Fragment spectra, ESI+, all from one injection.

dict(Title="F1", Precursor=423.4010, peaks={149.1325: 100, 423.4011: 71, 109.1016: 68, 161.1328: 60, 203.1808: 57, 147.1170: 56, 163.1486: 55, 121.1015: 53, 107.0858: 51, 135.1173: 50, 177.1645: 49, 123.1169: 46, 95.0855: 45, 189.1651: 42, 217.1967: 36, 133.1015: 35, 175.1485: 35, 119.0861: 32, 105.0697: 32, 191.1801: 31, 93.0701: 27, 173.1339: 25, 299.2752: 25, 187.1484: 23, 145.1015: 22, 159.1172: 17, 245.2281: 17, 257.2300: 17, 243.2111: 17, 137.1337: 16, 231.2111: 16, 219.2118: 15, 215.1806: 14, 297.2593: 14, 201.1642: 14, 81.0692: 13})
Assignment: Best ion formula, uncertain: C31H51+. RT = 15.4 min.
Fragment ions: m/z 81.0692 C6H9+; m/z 93.0701 C7H9+; m/z 95.0855 C7H11+; m/z 105.0697 C8H9+; m/z 107.0858 C8H11+; m/z 109.1016 C8H13+; m/z 119.0861 C9H11+; m/z 121.1015 C9H13+; m/z 123.1169 C9H15+; m/z 133.1015 C10H13+; m/z 135.1173 C10H15+; m/z 137.1337 C10H17+; m/z 145.1015 C11H13+; m/z 147.1170 C11H15+; m/z 149.1325 C11H17+; m/z 159.1172 C12H15+; m/z 161.1328 C12H17+; m/z 163.1486 C12H19+; m/z 173.1339 C13H17+; m/z 175.1485 C13H19+; m/z 177.1645 C13H21+; m/z 187.1484 C14H19+; m/z 189.1651 C14H21+; m/z 191.1801 C14H23+; m/z 201.1642 C15H21+; m/z 203.1808 C15H23+; m/z 215.1806 C16H23+; m/z 217.1967 C16H25+; m/z 219.2118 C16H27+; m/z 231.2111 C17H27+ loss of C14H24; m/z 243.2111 C18H27+ loss of C13H24; m/z 245.2281 C18H29+ loss of C13H22; m/z 297.2593 C22H33+ loss of C9H18; m/z 299.2752 C22H35+ loss of C9H16; m/z 423.4011 C31H51+ (precursor)

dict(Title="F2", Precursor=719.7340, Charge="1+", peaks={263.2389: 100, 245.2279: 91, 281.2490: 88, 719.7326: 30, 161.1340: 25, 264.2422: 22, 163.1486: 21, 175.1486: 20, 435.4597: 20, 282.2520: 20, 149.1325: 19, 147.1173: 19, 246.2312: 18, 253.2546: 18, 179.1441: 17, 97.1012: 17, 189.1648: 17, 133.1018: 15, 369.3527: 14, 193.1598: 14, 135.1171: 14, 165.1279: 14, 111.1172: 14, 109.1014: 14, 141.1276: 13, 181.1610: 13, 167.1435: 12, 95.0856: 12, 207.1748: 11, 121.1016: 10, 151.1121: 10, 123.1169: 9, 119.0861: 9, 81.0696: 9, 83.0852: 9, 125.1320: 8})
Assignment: Tentative formulas, best first: C48H95O3+ (87% of fragment height). If right, neutral C48H94O3, [M+H]+. Assuming C48H95O3+: fragments: 435.4597 C30H59O+, 369.3527 C27H45+, 281.2490 C18H33O2+, 263.2389 C18H31O+, 253.2546 C17H33O+, 245.2279 C18H29+, 207.1748 C14H23O+, 193.1598 C13H21O+, 189.1648 C14H21+, 179.1441 C12H19O+, 175.1486 C13H19+, 167.1435 C11H19O+, 165.1279 C11H17O+, 163.1486 C12H19+, 161.1340 C12H17+, 151.1121 C10H15O+, 149.1325 C11H17+, 147.1173 C11H15+, 141.1276 C9H17O+, 135.1171 C10H15+, 133.1018 C10H13+, 125.1320 C9H17+, 123.1169 C9H15+, 121.1016 C9H13+, 119.0861 C9H11+, 111.1172 C8H15+, 109.1014 C8H13+, 97.1012 C7H13+, 95.0856 C7H11+, 83.0852 C6H11+, 81.0696 C6H9+. RT = 15.6 min

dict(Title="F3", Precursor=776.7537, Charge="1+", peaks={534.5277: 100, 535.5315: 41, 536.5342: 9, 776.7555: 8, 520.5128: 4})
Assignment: Best ion formula, uncertain: C50H98NO4+. RT = 15.5 min.
Fragment ions: m/z 534.5277 C35H68NO2+; m/z 776.7555 C50H98NO4+ (precursor)

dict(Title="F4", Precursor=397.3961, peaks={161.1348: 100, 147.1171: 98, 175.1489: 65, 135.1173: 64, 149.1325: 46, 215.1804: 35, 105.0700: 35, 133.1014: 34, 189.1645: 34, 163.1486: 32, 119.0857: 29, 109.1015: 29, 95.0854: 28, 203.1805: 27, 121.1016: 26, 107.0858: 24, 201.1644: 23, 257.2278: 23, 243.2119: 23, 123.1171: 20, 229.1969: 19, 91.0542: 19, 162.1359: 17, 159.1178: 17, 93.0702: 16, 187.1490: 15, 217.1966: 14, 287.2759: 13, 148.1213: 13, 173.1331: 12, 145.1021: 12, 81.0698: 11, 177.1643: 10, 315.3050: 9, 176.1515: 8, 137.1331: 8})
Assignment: By mass alone: 173.1331 C13H17+, 163.1486 C12H19+, 159.1178 C12H15+, 149.1325 C11H17+, 147.1171 C11H15+, 145.1021 C11H13+, 137.1331 C10H17+, 135.1173 C10H15+, 133.1014 C10H13+, 123.1171 C9H15+, 121.1016 C9H13+, 119.0857 C9H11+, 109.1015 C8H13+, 107.0858 C8H11+, 105.0700 C8H9+, 95.0854 C7H11+, 93.0702 C7H9+, 91.0542 C7H7+, 81.0698 C6H9+. The spectrum may be mixed. RT = 15.6 min

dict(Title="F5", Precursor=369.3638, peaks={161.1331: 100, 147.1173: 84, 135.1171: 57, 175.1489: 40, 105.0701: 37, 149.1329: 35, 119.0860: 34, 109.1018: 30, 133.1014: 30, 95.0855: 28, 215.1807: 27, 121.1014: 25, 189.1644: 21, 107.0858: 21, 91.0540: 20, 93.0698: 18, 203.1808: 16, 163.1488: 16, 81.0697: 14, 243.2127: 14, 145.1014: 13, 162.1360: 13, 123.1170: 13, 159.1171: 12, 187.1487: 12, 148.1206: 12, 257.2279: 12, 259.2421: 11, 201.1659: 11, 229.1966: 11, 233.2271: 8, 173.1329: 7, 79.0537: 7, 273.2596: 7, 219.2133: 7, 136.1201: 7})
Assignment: By mass alone: 163.1488 C12H19+, 161.1331 C12H17+, 159.1171 C12H15+, 149.1329 C11H17+, 147.1173 C11H15+, 145.1014 C11H13+, 135.1171 C10H15+, 133.1014 C10H13+, 123.1170 C9H15+, 121.1014 C9H13+, 119.0860 C9H11+, 109.1018 C8H13+, 107.0858 C8H11+, 105.0701 C8H9+, 95.0855 C7H11+, 93.0698 C7H9+, 91.0540 C7H7+, 81.0697 C6H9+. The spectrum may be mixed. RT = 15.7 min

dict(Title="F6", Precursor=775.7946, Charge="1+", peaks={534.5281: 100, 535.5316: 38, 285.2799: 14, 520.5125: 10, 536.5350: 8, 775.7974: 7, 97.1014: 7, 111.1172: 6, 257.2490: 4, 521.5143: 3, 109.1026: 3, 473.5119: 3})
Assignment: By mass alone: 111.1172 C8H15+, 97.1014 C7H13+. RT = 15.6 min

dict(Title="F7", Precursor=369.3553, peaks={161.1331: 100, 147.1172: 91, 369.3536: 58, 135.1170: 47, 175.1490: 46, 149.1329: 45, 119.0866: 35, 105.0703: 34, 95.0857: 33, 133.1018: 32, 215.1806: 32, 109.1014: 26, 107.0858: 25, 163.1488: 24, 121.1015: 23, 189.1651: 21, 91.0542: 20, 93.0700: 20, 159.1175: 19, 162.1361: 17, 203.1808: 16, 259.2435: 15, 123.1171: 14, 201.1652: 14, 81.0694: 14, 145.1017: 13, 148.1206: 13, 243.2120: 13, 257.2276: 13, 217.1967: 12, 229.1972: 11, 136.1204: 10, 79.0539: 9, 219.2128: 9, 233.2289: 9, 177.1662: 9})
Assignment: Tentatively 5beta-cholestane-3alpha,7alpha-diol, CC(C)CCCC(C)C1CCC2C3C(O)CC4CC(O)CCC4(C)C3CCC12C or a related isomer (C27H48O2, [M+H-2H2O]+). Likely class: Steroids and steroid derivatives. RT = 15.6 min.
Fragment ions: m/z 79.0539 C6H7+; m/z 81.0694 C6H9+; m/z 91.0542 C7H7+; m/z 93.0700 C7H9+; m/z 95.0857 C7H11+; m/z 105.0703 C8H9+; m/z 107.0858 C8H11+; m/z 109.1014 C8H13+; m/z 119.0866 C9H11+; m/z 121.1015 C9H13+; m/z 123.1171 C9H15+; m/z 133.1018 C10H13+; m/z 135.1170 C10H15+; m/z 145.1017 C11H13+; m/z 147.1172 C11H15+; m/z 149.1329 C11H17+; m/z 159.1175 C12H15+; m/z 161.1331 C12H17+; m/z 163.1488 C12H19+; m/z 175.1490 C13H19+ loss of C14H26; m/z 189.1651 C14H21+ loss of C13H24; m/z 201.1652 C15H21+ loss of C12H24; m/z 203.1808 C15H23+ loss of C12H22; m/z 215.1806 C16H23+ loss of C11H22; m/z 217.1967 C16H25+ loss of C11H20; m/z 219.2128 C16H27+ loss of C11H18; m/z 229.1972 C17H25+ loss of C10H20; m/z 243.2120 C18H27+ loss of C9H18; m/z 257.2276 C19H29+ loss of C8H16; m/z 259.2435 C19H31+ loss of C8H14; m/z 369.3536 C27H45+ (precursor)
Structure candidates for C27H48O2 [M+H-2H2O]+, most likely first: 0.13 5-beta-cholestan-3-beta,6-beta-diol, CC(C)CCCC(C)C1CCC2C3CC(O)C4CC(O)CCC4(C)C3CCC12C; 0.06 CC(C)CCCC(C)C1CCC2C3CCC4CC(O)CC(O)C4(C)C3CCC12C; 0.05 5beta-cholestane-3alpha,7alpha-diol, CC(C)CCCC(C)C1CCC2C3C(O)CC4CC(O)CCC4(C)C3CCC12C; 0.05 5alpha-Hydroxycholesterol, CC(C)CCCC(C)C1CCC2C3CCC4(O)CC(O)CCC4(C)C3CCC12C; 0.71 other

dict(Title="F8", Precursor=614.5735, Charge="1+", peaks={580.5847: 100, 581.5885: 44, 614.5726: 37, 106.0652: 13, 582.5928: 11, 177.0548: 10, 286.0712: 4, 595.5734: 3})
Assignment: Precursor loses H2S to 580.5847. By mass alone: 106.0652 C7H8N+. RT = 15.6 min
